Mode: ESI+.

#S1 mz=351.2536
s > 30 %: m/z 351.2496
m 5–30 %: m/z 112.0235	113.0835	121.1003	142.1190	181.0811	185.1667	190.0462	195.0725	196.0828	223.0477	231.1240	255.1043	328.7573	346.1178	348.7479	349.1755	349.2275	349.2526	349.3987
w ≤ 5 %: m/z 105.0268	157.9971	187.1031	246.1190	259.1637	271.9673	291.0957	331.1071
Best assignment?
Best ion formula, uncertain: C19H36NaO4+. This ion alone may not settle the call. It comes off at 6.9 min.

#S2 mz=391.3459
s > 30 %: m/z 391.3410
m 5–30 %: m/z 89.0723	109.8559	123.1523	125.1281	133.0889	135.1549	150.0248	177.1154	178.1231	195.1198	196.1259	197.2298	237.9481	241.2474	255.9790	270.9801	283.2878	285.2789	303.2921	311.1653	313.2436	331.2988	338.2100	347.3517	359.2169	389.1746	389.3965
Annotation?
Best ion formula, uncertain: C22H47O5+. A better scan would help confirm this. Much of the strong signal is not assigned to this ion. It comes off at 7.5 min.

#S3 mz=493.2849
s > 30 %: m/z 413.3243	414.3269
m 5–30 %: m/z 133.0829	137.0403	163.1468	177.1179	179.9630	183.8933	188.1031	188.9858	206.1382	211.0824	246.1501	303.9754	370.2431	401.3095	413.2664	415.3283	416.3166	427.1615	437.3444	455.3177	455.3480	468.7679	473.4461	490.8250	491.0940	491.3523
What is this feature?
Best ion formula, uncertain: C22H46NaO8S+. This ion alone may not settle the call. Estimated probability 0.61. It comes off at 7.3 min.
Peaks:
- 211.0824 C7H15O7+
- 413.2664 C21H42NaO4S+
- 413.3243 C22H46NaO5+

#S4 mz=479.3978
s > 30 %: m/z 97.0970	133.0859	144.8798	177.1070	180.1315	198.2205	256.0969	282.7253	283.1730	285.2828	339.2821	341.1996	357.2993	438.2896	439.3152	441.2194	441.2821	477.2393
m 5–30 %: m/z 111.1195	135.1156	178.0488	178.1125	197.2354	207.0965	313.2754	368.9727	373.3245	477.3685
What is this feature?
Best ion formula, uncertain: C26H55O7+. This ion alone may not settle the call. Much of the strong signal is not assigned to this ion. It comes off at 7.5 min.

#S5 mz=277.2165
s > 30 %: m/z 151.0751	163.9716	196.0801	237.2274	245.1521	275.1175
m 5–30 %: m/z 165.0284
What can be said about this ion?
Best ion formula, uncertain: C16H30NaO2+. This ion alone may not settle the call. Much of the strong signal is not assigned to this ion. It comes off at 7.3 min.

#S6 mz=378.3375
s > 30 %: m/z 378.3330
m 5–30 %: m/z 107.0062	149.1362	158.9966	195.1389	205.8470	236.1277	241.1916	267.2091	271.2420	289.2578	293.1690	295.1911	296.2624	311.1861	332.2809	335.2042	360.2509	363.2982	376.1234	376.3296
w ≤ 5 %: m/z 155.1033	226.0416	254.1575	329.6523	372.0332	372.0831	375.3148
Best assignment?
Best ion formula, uncertain: C22H45NNaO2+. This ion alone may not settle the call. It comes off at 7.3 min.

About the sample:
Species: Homo sapiens
Instrument: maXis
Study design: Skin swabs from many body sites of two healthy volunteers were analysed by LC-MS/MS to map the molecular composition of the skin surface in 3D. Beauty products used by the subjects and blanks are also included.
Clinical group: healthy
Extract: ethanol-water (1:1)
Material: skin swab
Method: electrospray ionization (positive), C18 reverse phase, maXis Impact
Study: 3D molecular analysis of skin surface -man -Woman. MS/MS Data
